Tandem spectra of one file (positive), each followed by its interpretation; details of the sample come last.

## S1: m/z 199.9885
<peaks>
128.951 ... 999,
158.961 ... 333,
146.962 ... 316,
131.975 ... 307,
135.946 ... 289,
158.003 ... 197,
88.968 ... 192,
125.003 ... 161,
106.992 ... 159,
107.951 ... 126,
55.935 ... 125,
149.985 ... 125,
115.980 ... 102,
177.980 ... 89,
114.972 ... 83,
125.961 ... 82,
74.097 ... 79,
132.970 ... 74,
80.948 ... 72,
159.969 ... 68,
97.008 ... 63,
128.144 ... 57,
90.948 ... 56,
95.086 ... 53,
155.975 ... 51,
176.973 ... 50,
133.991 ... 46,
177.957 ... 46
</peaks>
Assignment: Likely inorganic or metal-containing ion. Confidence 0.80. RT 2.1 min.

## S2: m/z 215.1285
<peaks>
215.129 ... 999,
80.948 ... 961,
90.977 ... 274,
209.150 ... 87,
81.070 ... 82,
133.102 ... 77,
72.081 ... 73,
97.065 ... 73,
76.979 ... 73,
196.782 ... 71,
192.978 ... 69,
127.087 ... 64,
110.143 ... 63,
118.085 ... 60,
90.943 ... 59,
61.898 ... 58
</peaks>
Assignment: Best ion formula, uncertain: C11H19O4+. A better scan would help confirm this. Some main peaks are unassigned, so the spectrum may be mixed. RT 2.4 min.

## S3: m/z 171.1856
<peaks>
100.112 ... 999 (C6H14N+ (loss of C4H9N)),
142.147 ... 373,
148.977 ... 239,
130.967 ... 222,
113.107 ... 105 (C6H13N2+ (loss of C4H10)),
171.186 ... 101 (C10H23N2+ precursor),
72.081 ... 91 (C4H10N+ (loss of C6H13N)),
101.115 ... 88,
125.096 ... 75,
72.045 ... 75,
149.940 ... 70,
111.080 ... 65,
86.097 ... 63 (C5H12N+ (loss of C5H11N)),
88.953 ... 62,
150.014 ... 58,
89.071 ... 56,
71.049 ... 52,
55.055 ... 50 (C4H7+ (loss of C6H16N2)),
109.101 ... 49,
97.065 ... 48,
93.070 ... 41 (C7H9+ (loss of C3H14N2)),
107.086 ... 41,
89.940 ... 41,
130.008 ... 41,
107.951 ... 40,
148.019 ... 40,
128.144 ... 39,
125.961 ... 36
</peaks>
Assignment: Ion C10H23N2+, likely [M+H]+ of C10H22N2; structure open. Confidence 0.87. RT 2.5 min.
Structure candidates for C10H22N2 [M+H]+, most likely first: 17% N,N,N',N'-tetraethylethene-1,2-diamine, CCN(C=CN(CC)CC)CC; 83% other

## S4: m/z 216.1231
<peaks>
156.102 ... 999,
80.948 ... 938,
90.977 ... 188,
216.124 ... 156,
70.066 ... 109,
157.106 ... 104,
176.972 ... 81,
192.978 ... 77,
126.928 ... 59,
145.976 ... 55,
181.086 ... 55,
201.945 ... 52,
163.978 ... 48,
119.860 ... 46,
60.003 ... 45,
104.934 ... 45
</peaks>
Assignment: Best ion formula, uncertain: C10H18NO4+. Another ion of the same compound would help confirm this. RT 2.2 min.

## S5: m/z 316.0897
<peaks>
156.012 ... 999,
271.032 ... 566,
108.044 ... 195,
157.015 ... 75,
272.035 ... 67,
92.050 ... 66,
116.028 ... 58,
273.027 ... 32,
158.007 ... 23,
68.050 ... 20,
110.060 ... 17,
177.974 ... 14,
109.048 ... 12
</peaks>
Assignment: Losses from the precursor: C2H7N to 271.032. By mass alone: 108.044 C6H6NO+, 92.050 C6H6N+. No confident formula. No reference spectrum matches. RT 2.5 min.

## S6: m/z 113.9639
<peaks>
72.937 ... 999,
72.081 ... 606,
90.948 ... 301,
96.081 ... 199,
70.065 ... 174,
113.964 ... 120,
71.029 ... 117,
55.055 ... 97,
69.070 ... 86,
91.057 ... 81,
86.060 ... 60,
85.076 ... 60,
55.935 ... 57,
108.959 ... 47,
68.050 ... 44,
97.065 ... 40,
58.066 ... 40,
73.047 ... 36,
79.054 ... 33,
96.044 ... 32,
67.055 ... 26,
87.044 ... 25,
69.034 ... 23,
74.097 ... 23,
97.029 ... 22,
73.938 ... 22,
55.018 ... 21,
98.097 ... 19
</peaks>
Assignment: Reads as iron adduct ion (FeC2H4NO+). A better scan would help confirm this. Confidence 0.95. RT 2.2 min.

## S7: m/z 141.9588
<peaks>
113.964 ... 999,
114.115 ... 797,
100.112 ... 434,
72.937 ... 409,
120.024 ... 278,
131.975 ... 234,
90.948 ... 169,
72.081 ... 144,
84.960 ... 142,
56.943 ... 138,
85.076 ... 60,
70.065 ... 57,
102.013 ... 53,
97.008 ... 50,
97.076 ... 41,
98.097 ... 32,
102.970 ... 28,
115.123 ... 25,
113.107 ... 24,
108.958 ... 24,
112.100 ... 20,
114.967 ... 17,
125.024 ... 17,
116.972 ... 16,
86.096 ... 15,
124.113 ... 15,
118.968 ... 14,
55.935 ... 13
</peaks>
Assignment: Likely inorganic or metal-containing ion. Confidence 0.80. RT 2.5 min.

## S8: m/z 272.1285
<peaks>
272.128 ... 999 (C16H18NO3+ precursor),
226.086 ... 363 (C14H12NO2+ (loss of C2H6O)),
198.092 ... 276 (C13H12NO+ (loss of C3H6O2)),
90.977 ... 117,
244.097 ... 61 (C14H14NO3+ (loss of C2H4)),
199.095 ... 52,
248.901 ... 39,
91.890 ... 34,
84.960 ... 32,
164.059 ... 28,
85.037 ... 25,
121.101 ... 24 (C9H13+ (loss of C7H5NO3))
</peaks>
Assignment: Ion C16H18NO3+, likely [M+H]+ of C16H17NO3; structure open. Confidence 0.76. RT 2.4 min.

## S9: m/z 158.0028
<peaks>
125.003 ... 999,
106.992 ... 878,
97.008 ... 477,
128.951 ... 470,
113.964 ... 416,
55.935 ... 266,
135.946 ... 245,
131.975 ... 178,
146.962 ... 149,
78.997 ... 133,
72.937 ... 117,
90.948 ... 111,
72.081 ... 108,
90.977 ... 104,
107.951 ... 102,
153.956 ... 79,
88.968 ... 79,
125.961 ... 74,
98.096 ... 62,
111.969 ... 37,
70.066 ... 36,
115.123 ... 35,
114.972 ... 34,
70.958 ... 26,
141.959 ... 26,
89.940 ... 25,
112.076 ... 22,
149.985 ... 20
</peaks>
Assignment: Reads as iron adduct ion (FeC5H10O2+). A better scan would help confirm this. Confidence 0.95. RT 2.4 min.

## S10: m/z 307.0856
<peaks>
307.086 ... 999 (C13H15N4O3S+ precursor),
204.044 ... 289 (C6H10N3O3S+ (loss of C7H5N)),
124.087 ... 234 (C6H10N3+ from *Nc1nc(C)cc(C)n1),
184.007 ... 163 (C7H6NO3S+ from *S(=O)(=O)c1ccc(NC=O)cc1),
136.040 ... 136 (C7H6NO2+ (loss of C6H9N3OS)),
241.108 ... 120 (C13H13N4O+ (loss of H2O2S)),
123.079 ... 91 (C6H9N3+•),
148.051 ... 86 (C7H6N3O+ (loss of C6H9NO2S)),
91.890 ... 70,
120.044 ... 47 (C7H6NO+ from *c1ccc(NC=O)cc1),
93.033 ... 45 (C6H5O+),
65.039 ... 37 (C5H5+),
108.044 ... 37 (C6H6NO+ (loss of C7H9N3O2S)),
207.987 ... 34,
80.948 ... 33,
194.880 ... 30,
70.924 ... 26,
90.068 ... 26
</peaks>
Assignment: [M+H]+ of C13H14N4O3S, probably Cc1cc(C)nc(NS(=O)(=O)c2ccc(NC=O)cc2)n1. Likely class: Benzene and substituted derivatives. Confidence 0.72. RT 2.4 min.
Structure candidates for C13H14N4O3S [M+H]+, most likely first: 72% Cc1cc(C)nc(NS(=O)(=O)c2ccc(NC=O)cc2)n1; 28% other

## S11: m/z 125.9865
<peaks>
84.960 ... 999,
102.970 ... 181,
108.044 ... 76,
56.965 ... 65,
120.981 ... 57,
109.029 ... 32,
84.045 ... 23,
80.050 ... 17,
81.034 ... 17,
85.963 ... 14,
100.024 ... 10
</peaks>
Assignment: Reads as calcium adduct ion (CaC3H4NO2+). Confidence 0.65. RT 2.2 min.

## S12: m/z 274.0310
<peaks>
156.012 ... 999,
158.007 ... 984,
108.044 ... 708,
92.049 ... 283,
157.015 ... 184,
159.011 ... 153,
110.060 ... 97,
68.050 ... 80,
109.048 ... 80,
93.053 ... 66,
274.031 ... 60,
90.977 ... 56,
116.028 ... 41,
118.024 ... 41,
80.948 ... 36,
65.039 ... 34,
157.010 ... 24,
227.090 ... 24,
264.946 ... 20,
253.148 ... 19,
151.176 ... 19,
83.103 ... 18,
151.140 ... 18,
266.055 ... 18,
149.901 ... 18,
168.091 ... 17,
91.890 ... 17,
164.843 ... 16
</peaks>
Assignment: By mass alone: 108.044 C6H6NO+, 92.049 C6H6N+, 68.050 C4H6N+. No confident formula. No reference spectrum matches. RT 2.5 min.

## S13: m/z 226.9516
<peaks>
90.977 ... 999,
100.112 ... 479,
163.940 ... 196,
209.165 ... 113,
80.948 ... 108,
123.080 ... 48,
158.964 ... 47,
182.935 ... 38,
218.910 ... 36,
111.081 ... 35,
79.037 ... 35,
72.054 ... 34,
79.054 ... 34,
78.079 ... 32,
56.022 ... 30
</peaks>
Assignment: Likely inorganic or metal-containing ion. Confidence 0.80. RT 2.2 min.

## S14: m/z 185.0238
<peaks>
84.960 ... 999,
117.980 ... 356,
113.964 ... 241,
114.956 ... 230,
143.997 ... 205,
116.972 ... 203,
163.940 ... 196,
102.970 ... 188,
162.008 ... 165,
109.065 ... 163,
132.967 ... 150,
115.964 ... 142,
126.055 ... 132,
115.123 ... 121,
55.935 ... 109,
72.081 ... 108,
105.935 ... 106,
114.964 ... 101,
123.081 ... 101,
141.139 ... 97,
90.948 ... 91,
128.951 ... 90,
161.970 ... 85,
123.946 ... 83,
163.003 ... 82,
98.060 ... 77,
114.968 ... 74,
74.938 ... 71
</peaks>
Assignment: Likely inorganic or metal-containing ion. Confidence 0.80. RT 2.3 min.

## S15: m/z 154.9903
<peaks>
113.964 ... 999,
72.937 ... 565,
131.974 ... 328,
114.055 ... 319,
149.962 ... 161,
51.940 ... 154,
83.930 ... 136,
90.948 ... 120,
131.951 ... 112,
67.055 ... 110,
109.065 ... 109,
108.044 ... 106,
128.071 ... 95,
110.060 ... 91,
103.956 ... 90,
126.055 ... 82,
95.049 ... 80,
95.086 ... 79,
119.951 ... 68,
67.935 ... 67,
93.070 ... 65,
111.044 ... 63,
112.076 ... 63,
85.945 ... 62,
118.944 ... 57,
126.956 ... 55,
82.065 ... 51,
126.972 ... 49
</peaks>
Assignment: Reads as iron adduct ion (FeC4H7N2O+). Confidence 0.97. RT 2.3 min.

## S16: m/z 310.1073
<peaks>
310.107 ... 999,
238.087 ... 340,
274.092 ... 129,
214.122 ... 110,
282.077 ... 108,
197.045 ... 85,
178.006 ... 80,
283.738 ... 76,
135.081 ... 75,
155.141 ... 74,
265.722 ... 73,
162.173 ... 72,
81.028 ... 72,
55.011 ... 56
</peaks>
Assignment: Best ion formula, uncertain: C18H16NO4+. RT 2.4 min.

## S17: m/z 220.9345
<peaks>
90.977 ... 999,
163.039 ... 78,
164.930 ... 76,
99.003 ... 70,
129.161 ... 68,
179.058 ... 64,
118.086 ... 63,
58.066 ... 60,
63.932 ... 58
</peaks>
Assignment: No confident formula. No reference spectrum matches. RT 2.2 min.

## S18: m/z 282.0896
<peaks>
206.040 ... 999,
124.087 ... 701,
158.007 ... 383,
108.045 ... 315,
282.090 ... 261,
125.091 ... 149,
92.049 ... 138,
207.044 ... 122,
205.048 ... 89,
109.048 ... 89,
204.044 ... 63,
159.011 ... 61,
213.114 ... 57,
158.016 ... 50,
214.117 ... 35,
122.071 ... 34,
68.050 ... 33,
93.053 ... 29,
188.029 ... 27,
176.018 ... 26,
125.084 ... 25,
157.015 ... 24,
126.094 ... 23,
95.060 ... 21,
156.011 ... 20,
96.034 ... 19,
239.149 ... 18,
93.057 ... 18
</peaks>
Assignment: By mass alone: 124.087 C6H10N3+, 108.045 C6H6NO+, 92.049 C6H6N+. No confident formula. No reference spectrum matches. RT 2.4 min.

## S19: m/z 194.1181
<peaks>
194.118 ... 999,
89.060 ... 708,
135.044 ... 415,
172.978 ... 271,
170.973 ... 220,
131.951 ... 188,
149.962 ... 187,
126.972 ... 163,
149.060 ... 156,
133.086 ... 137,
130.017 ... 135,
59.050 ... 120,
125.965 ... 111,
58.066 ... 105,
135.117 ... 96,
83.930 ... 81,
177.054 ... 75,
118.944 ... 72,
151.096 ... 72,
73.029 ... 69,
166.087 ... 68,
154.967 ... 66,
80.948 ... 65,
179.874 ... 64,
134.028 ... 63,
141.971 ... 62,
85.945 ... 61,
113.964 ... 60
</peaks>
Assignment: Best ion formula, uncertain: C11H16NO2+. A better scan would help confirm this. RT 2.4 min.

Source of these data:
Source: Mus musculus
Acquired on: Q Exactive
Material: feces
Title: Mono-Colonized GF Reporter Mice
MassIVE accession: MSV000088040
